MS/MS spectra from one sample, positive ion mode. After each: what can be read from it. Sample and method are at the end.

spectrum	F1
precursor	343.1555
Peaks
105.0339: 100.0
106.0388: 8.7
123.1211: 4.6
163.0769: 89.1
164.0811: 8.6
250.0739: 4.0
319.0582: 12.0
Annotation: Best ion formula, uncertain: C20H23O5+. A better scan would help confirm this. RT 120 s.

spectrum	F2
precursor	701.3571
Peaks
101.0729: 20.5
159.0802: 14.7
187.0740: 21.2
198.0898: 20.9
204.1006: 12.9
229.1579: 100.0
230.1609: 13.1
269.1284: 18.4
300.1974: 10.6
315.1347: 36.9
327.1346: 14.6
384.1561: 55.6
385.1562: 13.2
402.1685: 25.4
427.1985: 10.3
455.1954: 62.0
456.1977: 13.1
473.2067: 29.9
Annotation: Formula: undetermined. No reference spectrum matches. RT 156 s.

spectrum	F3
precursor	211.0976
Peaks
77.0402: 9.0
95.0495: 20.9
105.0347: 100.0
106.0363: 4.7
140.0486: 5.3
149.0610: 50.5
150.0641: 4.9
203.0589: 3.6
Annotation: Best ion formula, uncertain: C11H15O4+. A better scan would help confirm this. RT 117 s.

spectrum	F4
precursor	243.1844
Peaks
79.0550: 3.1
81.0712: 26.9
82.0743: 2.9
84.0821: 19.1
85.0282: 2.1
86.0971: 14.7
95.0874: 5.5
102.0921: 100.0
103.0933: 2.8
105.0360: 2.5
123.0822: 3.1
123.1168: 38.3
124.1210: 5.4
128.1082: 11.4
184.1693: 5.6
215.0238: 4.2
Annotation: Low-mass fragments fit 123.1168 C9H15+, 86.0971 C5H12N+. Formula: undetermined. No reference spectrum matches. RT 111 s.

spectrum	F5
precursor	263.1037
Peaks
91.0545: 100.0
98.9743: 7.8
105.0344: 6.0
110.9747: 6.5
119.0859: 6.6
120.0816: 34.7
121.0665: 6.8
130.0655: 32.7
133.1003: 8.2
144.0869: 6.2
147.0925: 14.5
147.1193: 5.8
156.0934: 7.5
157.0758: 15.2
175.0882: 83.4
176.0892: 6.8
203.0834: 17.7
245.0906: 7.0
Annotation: [M+H]+ of C13H14N2O4; a weak lead is O=C(O)CC1NC(=O)C(Cc2ccccc2)NC1=O or something close to it. Likely class: Carboxylic acids and derivatives. RT 120 s.
Chance of each structure for C13H14N2O4 [M+H]+: O=C(O)CC1NC(=O)C(Cc2ccccc2)NC1=O, p=69%; 6-amino-3-benzyl-1,4-oxazocane-2,5,8-trione, NC1CC(=O)OC(=O)C(Cc2ccccc2)NC1=O, p=4%; none of these, p=27%
Annotated peaks: 157.0758 = C10H9N2+; 147.0925 = C9H11N2+; 130.0655 = C9H8N+; 120.0816 = C8H10N+; 119.0859 = C9H11+; 105.0344 = C7H5O+; 91.0545 = C7H7+

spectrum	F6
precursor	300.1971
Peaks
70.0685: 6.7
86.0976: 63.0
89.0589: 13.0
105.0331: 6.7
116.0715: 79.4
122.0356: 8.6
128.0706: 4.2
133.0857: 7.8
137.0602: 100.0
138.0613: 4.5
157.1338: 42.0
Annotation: Low-mass fragments fit 116.0715 C5H10NO2+, 89.0589 C4H9O2+. Formula: undetermined. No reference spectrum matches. RT 123 s.

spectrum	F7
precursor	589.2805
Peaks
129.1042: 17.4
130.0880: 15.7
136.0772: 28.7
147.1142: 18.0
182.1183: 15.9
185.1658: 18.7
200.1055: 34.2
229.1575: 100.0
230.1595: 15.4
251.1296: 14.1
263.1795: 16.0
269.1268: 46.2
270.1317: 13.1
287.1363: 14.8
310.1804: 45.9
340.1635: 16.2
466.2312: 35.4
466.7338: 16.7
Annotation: Formula: undetermined. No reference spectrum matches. RT 149 s.

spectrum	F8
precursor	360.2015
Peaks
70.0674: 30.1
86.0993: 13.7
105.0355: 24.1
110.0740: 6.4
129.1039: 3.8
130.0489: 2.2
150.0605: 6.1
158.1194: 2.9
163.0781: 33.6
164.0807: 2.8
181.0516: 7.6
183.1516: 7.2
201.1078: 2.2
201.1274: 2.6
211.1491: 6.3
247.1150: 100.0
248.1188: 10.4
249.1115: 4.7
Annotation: Ion formula C17H30NO7+; adduct and structure open. A better scan would help confirm this. Some main peaks are unassigned, so the spectrum may be mixed. RT 169 s.

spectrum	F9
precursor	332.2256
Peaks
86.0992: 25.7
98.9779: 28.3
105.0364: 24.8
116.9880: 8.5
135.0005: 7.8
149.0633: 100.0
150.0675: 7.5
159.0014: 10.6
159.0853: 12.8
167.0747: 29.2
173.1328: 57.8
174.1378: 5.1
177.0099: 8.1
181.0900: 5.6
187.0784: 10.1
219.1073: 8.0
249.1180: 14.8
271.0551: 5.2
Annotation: Formula candidates: C17H34NO3S+ 0.29. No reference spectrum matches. RT 187 s.

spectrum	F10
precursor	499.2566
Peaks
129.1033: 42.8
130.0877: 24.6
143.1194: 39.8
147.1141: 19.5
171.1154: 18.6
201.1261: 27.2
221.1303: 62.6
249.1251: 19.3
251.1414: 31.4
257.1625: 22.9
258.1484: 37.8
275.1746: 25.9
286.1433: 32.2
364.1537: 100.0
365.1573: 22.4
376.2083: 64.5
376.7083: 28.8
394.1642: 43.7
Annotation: Formula: undetermined. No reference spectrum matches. RT 146 s.

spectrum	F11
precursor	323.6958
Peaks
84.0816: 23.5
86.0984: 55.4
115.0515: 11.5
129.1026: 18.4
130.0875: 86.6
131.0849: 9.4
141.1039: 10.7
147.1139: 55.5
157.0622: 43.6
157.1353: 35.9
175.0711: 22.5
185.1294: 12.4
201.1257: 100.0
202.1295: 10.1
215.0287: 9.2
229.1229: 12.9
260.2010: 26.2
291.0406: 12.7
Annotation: Low-mass fragments fit 84.0816 C5H10N+. Often a marker: 84.0816 (lysine or pipecolate immonium); isomers are possible. Formula: undetermined. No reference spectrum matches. RT 144 s.

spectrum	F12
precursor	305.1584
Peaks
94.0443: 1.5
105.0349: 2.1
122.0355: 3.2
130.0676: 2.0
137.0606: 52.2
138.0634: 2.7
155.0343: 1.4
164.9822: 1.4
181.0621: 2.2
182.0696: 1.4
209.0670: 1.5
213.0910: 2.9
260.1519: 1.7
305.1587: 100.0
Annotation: Best ion formula, uncertain: C12H26NaO7+. This ion alone may not settle the call. RT 124 s.
Annotated peaks: 305.1587 = precursor; 137.0606 = C8H9O2+

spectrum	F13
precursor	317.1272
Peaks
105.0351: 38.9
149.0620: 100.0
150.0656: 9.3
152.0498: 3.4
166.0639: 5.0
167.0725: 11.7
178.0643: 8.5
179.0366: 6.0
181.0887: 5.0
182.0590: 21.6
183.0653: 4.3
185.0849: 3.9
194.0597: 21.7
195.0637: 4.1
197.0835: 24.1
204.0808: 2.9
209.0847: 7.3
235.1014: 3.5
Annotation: Formula candidates: C12H21N4O4S+ 0.12. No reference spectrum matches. RT 153 s.

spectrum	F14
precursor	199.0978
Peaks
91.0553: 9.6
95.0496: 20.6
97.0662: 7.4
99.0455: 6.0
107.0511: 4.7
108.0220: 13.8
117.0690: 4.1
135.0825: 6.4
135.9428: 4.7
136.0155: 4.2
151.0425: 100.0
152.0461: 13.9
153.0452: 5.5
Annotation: Low-mass fragments fit 95.0496 C6H7O+. Formula candidates: C11H11N4+ 0.23. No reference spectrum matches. RT 135 s.

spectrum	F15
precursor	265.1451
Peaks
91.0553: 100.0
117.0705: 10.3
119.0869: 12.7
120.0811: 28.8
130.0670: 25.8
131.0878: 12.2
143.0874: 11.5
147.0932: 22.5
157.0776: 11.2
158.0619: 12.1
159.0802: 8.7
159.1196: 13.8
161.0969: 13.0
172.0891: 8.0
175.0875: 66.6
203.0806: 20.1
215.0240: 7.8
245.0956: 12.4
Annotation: Precursor loses C6H10O4 to 119.0869. Low-mass fragments fit 120.0811 C8H10N+, 117.0705 C9H9+. Often a marker: 120.0811 (phenylalanine immonium); isomers are possible. Formula: undetermined. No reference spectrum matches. RT 118 s.

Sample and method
Source: Homo sapiens
Instrument: maXis
Preparation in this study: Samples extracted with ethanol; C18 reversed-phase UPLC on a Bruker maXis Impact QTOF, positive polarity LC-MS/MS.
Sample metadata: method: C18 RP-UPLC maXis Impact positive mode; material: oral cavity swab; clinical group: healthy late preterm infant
